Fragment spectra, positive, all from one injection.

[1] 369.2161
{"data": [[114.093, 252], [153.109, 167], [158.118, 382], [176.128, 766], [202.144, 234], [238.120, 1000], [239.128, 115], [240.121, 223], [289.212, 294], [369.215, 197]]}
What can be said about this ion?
By mass alone: 114.093 C6H12NO+. RT 0.4 min.

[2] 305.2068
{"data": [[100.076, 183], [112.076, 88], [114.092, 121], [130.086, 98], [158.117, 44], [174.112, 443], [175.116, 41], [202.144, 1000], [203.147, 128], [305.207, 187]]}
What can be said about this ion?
Formula candidates: C14H29N2O5+ (score 0.80, explains 78%). The first would be C14H28N2O5 as [M+H]+. Assuming C14H29N2O5+: assigned ions: 202.144 C10H20NO3+, 174.112 C8H16NO3+, 158.117 C8H16NO2+, 130.086 C6H12NO2+, 114.092 C6H12NO+, 112.076 C6H10NO+, 100.076 C5H10NO+. RT 0.4 min.

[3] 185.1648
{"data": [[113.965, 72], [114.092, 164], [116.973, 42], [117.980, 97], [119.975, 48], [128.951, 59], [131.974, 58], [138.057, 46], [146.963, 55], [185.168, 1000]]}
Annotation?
Tentative composition C10H21N2O+. RT 0.4 min.

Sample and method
Species: Homo sapiens
MS platform: Q Exactive
Study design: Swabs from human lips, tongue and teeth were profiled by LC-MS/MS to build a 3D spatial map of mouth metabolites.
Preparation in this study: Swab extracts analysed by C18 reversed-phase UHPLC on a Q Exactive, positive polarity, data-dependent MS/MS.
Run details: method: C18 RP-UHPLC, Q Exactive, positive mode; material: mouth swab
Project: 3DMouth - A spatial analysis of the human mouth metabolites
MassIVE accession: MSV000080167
